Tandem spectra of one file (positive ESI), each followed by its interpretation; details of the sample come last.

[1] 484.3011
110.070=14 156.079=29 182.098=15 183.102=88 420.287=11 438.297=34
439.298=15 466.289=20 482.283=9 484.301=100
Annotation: Neutral losses: H2O to 466.289, CH2O2 to 438.297, CH2O2 + H2O to 420.287. Formula: undetermined. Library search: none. Retention 228 s.

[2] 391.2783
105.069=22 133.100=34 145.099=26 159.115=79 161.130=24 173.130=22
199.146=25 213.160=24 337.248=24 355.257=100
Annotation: Neutral losses: 2 H2O to 355.257, 3 H2O to 337.248. Formula: undetermined. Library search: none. Retention 299 s.

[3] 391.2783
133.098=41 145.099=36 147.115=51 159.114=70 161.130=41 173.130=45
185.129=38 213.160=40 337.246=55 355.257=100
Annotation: Neutral losses: 2 H2O to 355.257, 3 H2O to 337.246. Formula: undetermined. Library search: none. Retention 290 s.

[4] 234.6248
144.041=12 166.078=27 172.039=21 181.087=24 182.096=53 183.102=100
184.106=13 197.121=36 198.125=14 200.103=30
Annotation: Formula: undetermined. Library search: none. Retention 274 s.

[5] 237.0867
91.055=17 [C7H7+] 105.071=17 [C8H9+] 118.064=35 128.049=13 [C9H6N+] 132.046=22 136.076=21 [C8H10NO+]
146.061=100 [C9H8NO+ loss of C2H5NO3] 147.062=16 174.055=54 [C10H8NO2+ loss of CH5NO2] 179.066=20
Annotation: [M+H]+ of C11H12N2O4; probably Formylkynurenine, NC(CC(=O)c1ccccc1NC=O)C(=O)O or a near isomer. Retention 30 s.
Chance of each structure: 0.48 Formylkynurenine, NC(CC(=O)c1ccccc1NC=O)C(=O)O as [M+H]+; 0.05 4-(2-aminophenyl)-2-formamido-4-oxobutanoic acid, Nc1ccccc1C(=O)CC(NC=O)C(=O)O as [M+H]+; 0.04 3-(5-hydroxy-1H-indol-3-yl)-2-oxopropanoic acid, O=C(O)C(=O)Cc1c[nH]c2ccc(O)cc12 as [M+NH4]+; 0.03 3-(3-hydroxy-2-oxo-2,3-dihydro-1H-indol-3-yl)-alanine, NC(CC1(O)C(=O)Nc2ccccc21)C(=O)O as [M+H]+; 0.40 something else

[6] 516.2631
197.119=18 [C11H17O3+] 210.129=6 [C15H16N+] 211.135=100 [C12H19O3+] 212.138=15 516.262=9 [precursor]
Annotation: Tentative composition C28H38NO8+. This scan alone may not settle the call. Retention 259 s.

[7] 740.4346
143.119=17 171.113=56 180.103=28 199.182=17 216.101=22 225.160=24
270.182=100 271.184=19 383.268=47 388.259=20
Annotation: Formula: undetermined. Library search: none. Retention 257 s.

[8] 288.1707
129.069=7 [C10H9+] 144.086=9 156.080=97 [C11H10N+] 168.079=59 169.086=6 183.092=100 [C12H11N2+]
184.076=9 [C12H10NO+] 184.098=8 229.096=20 [C13H13N2O2+ loss of C3H9N] 230.105=7
Annotation: Tentative composition C16H22N3O2+. Retention 158 s.

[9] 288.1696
144.079=10 156.082=100 [C11H10N+] 157.080=12 167.081=8 [C8H11N2O2+] 168.081=36 [C12H10N+] 183.092=84 [C12H11N2+]
184.098=9 185.111=12 229.098=16 [C13H13N2O2+ loss of C3H9N] 231.075=8
Annotation: Likely formula C16H21N3O2 ([M+H]+, ion C16H22N3O2+). This scan alone may not settle the call. Retention 119 s.

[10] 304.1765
91.056=7 98.060=6 [C5H8NO+] 120.081=16 [C8H10N+] 172.113=8 [C12H14N+] 175.086=12 200.108=29 [C13H14NO+]
217.134=65 [C13H17N2O+ loss of C2H5N3O] 245.128=100 [C14H17N2O2+ loss of CH5N3] 246.133=13 304.175=9 [precursor]
Annotation: [M+H]+ of C15H21N5O2; probably N=C(N)NCCCC1NC(=O)C(Cc2ccccc2)NC1=O or a near isomer. Class: Carboxylic acids and derivatives. Retention 48 s.
Chance of each structure for C15H21N5O2 [M+H]+: 0.77 N=C(N)NCCCC1NC(=O)C(Cc2ccccc2)NC1=O; 0.23 something else

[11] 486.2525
196.113=12 [C14H14N+] 197.120=100 198.123=21
Annotation: Tentative composition C24H40NO7S+. Another ion of the same compound would help confirm this. Retention 273 s.

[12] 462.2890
102.057=25 104.051=17 110.072=11 116.070=10 [C5H10NO2+] 133.032=89 [C5H9O2S+] 135.028=11 [C8H7S+]
150.059=100 [C5H12NO2S+] 183.102=54 [C10H15O3+] 184.108=17 189.114=9
Annotation: Tentative composition C23H44NO6S+. This scan alone may not settle the call. Retention 232 s.

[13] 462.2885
84.076=8 104.053=50 [C4H10NS+] 105.057=8 133.032=95 [C5H9O2S+] 147.111=12 150.059=100 [C5H12NO2S+]
151.061=7 152.055=7 [C4H10NO5+] 183.100=27 442.073=10
Annotation: Tentative composition C23H44NO6S+. Retention 232 s.

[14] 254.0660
108.045=12 [C6H6NO+] 134.062=14 146.031=13 148.044=15 163.023=13 164.033=30
170.065=12 174.018=100 190.051=16 [C10H8NO3+ loss of CH2O2 + H2O] 192.029=58 [C9H6NO4+ loss of C2H6O2]
Annotation: Likely formula C11H11NO6 ([M+H]+, ion C11H12NO6+). Retention 135 s.
Chance of each structure for C11H11NO6 [M+H]+: 0.09 O=NC(C(=O)OCCO)=C(O)c1cccc(O)c1 (in silico); 0.04 3-[3-(methoxymethoxy)-4-nitrophenyl]prop-2-enoic acid, COCOc1cc(C=CC(=O)O)ccc1[N+](=O)[O-]; 0.87 something else

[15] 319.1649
134.063=17 135.069=20 148.076=100 [C9H10NO+] 166.086=53 [C9H12NO2+] 176.070=15 [C10H10NO2+] 183.101=13 [C10H15O3+]
194.082=56 [C10H12NO3+] 195.085=13 196.112=12 [C14H14N+] 197.118=74 [C11H17O3+]
Annotation: Tentative composition C17H23N2O4+. Retention 228 s.

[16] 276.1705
91.055=46 [C7H7+] 120.080=100 [C8H10N+] 130.065=30 [C9H8N+] 175.087=87 [C10H11N2O+] 186.126=57 203.084=32
210.076=31 231.147=37 259.145=83 [C15H19N2O2+ loss of NH3] 260.147=30
Annotation: Tentative composition C15H22N3O2+. This scan alone may not settle the call. Retention 38 s.

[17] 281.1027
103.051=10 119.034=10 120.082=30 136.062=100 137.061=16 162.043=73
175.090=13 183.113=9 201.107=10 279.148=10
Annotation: Small ions: 120.082 C8H10N+. Often a marker: 120.082 (phenylalanine immonium); isomers are possible. Formula: undetermined. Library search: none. Retention 56 s.

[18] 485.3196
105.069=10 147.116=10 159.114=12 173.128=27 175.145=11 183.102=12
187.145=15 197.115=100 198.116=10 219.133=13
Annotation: Candidate ion formulas, none certain: C25H45N2O7+ (score 0.52, explains 88%). Top candidate: [M+H]+ of C25H44N2O7. If C25H45N2O7+: main product ions: 219.133 C9H19N2O4+, 197.115 C6H17N2O5+, 187.145 C9H19N2O2+, 183.102 C10H15O3+, 175.145 C8H19N2O2+, 173.128 C8H17N2O2+, 159.114 C7H15N2O2+, 147.116 C11H15+, 105.069 C8H9+. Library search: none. Retention 294 s.

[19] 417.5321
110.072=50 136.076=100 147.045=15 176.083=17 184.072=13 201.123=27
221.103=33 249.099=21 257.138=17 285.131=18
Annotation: Formula: undetermined. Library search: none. Retention 161 s.

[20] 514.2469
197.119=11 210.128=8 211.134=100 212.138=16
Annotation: Formula: undetermined. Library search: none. Retention 254 s.

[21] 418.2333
110.072=7 [C5H8N3+] 112.113=15 [C7H14N+] 116.072=6 [C5H10NO2+] 134.062=6 145.065=6 [C10H9O+] 162.091=100 [C10H12NO+]
163.094=11 204.138=10 [C13H18NO+] 275.175=31 [C16H23N2O2+] 276.179=11
Annotation: Likely formula C22H31N3O5 ([M+H]+, ion C22H32N3O5+). Class: Carboxylic acids and derivatives. Retention 184 s.

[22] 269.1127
124.043=12 134.096=100 [C9H12N+] 160.077=16 [C10H10NO+] 160.098=10 [C7H14NO3+] 161.104=8 167.092=7
178.086=77 [C10H12NO2+ loss of C2H5NO3] 179.088=19 188.072=6 [C11H10NO2+ loss of CH7NO3] 205.096=48
Annotation: Likely formula C12H16N2O5 ([M+H]+, ion C12H17N2O5+). Class: Carboxylic acids and derivatives. Retention 102 s.
Chance of each structure for C12H16N2O5 [M+H]+: 0.19 NC(CCCCn1c(C=O)ccc1C(=O)O)C(=O)O (in silico); 0.81 something else

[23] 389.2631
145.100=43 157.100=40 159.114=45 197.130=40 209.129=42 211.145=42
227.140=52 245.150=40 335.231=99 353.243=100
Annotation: Neutral losses: 2 H2O to 353.243, 3 H2O to 335.231. Candidate ion formulas, none certain: C19H37N2O6+ (score 0.47, explains 77%). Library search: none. Retention 292 s.

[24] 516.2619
196.113=3 197.119=17 [C11H17O3+] 210.128=6 [C15H16N+] 211.101=7 211.135=100 [C12H19O3+] 212.139=17
227.130=4 [C12H19O4+] 516.264=9 [precursor]
Annotation: Tentative composition C28H38NO8+. This scan alone may not settle the call. Retention 260 s.

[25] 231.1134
130.064=17 [C9H8N+] 143.073=58 144.082=19 [C10H10N+ loss of C3H5NO2] 154.064=18 [C11H8N+ loss of C2H7NO2] 156.081=17 [C11H10N+ loss of C2H5NO2] 157.088=17
158.096=100 [C11H12N+ loss of C2H3NO2] 159.102=14 167.073=25 168.079=42
Annotation: [M+H]+ of C13H14N2O2; probably Tetrahydroharman-3-carboxylic acid, CC1NC(C(=O)O)Cc2c1[nH]c1ccccc21 or a near isomer. Class: Harmala alkaloids. Retention 98 s.
Chance of each structure for C13H14N2O2 [M+H]+: 0.49 Tetrahydroharman-3-carboxylic acid, CC1NC(C(=O)O)Cc2c1[nH]c1ccccc21; 0.51 something else

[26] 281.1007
119.035=8 120.081=8 136.063=100 [C5H6N5+] 137.049=8 162.042=53 [C6H4N5O+] 167.977=8
177.042=9 [C7H5N4O2+] 208.102=10 235.106=10 279.131=10
Annotation: Likely formula C10H12N6O4 ([M+H]+, ion C10H13N6O4+). This scan alone may not settle the call. Retention 54 s.
Chance of each structure for C10H12N6O4 [M+H]+: 0.19 3-hydroxy-2-(7H-purin-6-ylcarbamoylamino)butanoic acid, CC(O)C(NC(=O)Nc1ncnc2nc[nH]c12)C(=O)O; 0.05 5-(6-aminopurin-9-yl)-3,4-dihydroxyoxolane-2-carboxamide, NC(=O)C1OC(n2cnc3c(N)ncnc32)C(O)C1O; 0.76 something else

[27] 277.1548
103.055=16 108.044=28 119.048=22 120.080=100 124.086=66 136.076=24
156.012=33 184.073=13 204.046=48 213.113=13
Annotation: Likely formula C15H20N2O3 ([M+H]+, ion C15H21N2O3+). Retention 158 s.

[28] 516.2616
197.118=15 [C11H17O3+] 210.128=8 [C15H16N+] 211.097=3 211.134=100 [C12H19O3+] 212.139=12
Annotation: Tentative composition C28H38NO8+. This scan alone may not settle the call. Retention 256 s.

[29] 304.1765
98.062=15 120.080=10 [C8H10N+] 172.111=13 [C12H14N+] 175.085=15 200.107=28 [C13H14NO+] 217.134=63 [C13H17N2O+ loss of C2H5N3O]
218.137=16 245.128=100 246.132=17 304.175=9 [precursor]
Annotation: [M+H]+ of C15H21N5O2; probably N=C(N)NCCCC1NC(=O)C(Cc2ccccc2)NC1=O or a near isomer. Class: Carboxylic acids and derivatives. Retention 49 s.
Chance of each structure for C15H21N5O2 [M+H]+: 0.78 N=C(N)NCCCC1NC(=O)C(Cc2ccccc2)NC1=O; 0.22 something else

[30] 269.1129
119.074=9 124.037=10 132.084=6 134.095=81 [C9H12N+] 135.098=12 154.085=9
160.075=26 [C10H10NO+] 178.086=100 [C10H12NO2+ loss of C2H5NO3] 179.093=11 205.094=16
Annotation: Likely formula C12H16N2O5 ([M+H]+, ion C12H17N2O5+). Class: Carboxylic acids and derivatives. Retention 104 s.
Chance of each structure for C12H16N2O5 [M+H]+: 0.19 NC(CCCCn1c(C=O)ccc1C(=O)O)C(=O)O (in silico); 0.81 something else

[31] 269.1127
117.068=7 134.096=100 [C9H12N+] 135.099=12 160.074=16 178.086=70 [C10H12NO2+ loss of C2H5NO3] 179.088=10
205.100=25 214.052=9 232.060=14 250.069=11
Annotation: The ion is C12H17N2O5+. This scan alone may not settle the call. Retention 111 s.

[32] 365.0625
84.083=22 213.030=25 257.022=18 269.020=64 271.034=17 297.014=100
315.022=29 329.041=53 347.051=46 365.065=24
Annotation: Neutral losses: H2O to 347.051, 2 H2O to 329.041. Formula: undetermined. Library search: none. Retention 150 s.

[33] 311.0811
108.045=27 [C6H6NO+] 154.061=16 [C6H8N3O2+] 156.011=35 [C6H6NO2S+] 156.077=100 [C6H10N3O2+] 157.081=9 173.059=18
218.022=14 [C6H8N3O4S+ loss of C6H7N] 230.081=9 245.103=23 [C12H13N4O2+ loss of H2O2S] 311.079=29 [precursor]
Annotation: Likely Sulfadimethoxine, COc1cc(NS(=O)(=O)c2ccc(N)cc2)nc(OC)n1 (C12H14N4O4S, [M+H]+). Class: Benzene and substituted derivatives. Retention 228 s.
Chance of each structure for C12H14N4O4S [M+H]+: 0.77 Sulfadimethoxine, COc1cc(NS(=O)(=O)c2ccc(N)cc2)nc(OC)n1; 0.09 sulphamoprine, COc1cc(OC)nc(NS(=O)(=O)c2ccc(N)cc2)n1; 0.05 Sulfadoxine, COc1ncnc(NS(=O)(=O)c2ccc(N)cc2)c1OC; 0.09 something else

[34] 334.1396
105.032=27 144.082=13 [C10H10N+] 146.060=47 [C9H8NO+] 149.059=31 [C9H9O2+] 163.045=9 167.014=15
168.076=10 170.061=13 [C11H8NO+] 188.070=100 [C11H10NO2+] 225.100=18
Annotation: [M+H]+ of C16H19N3O5; probably Golotimod, NC(CCC(=O)NC(Cc1c[nH]c2ccccc12)C(=O)O)C(=O)O or a near isomer. Class: Carboxylic acids and derivatives. Retention 131 s.
Chance of each structure for C16H19N3O5 [M+H]+: 0.26 Golotimod, NC(CCC(=O)NC(Cc1c[nH]c2ccccc12)C(=O)O)C(=O)O; 0.12 O=C(CCCC(=O)NC(Cc1c[nH]c2ccccc12)C(=O)O)NO; 0.62 something else

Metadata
Source: Mus musculus
MS platform: impact
Study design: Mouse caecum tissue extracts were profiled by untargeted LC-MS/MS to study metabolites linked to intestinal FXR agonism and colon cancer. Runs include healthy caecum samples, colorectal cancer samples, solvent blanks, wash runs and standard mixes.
Extract: methanol-water (1:1)
Health: healthy
Method: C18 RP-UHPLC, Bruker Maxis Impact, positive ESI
Material: caecum tissue
Project: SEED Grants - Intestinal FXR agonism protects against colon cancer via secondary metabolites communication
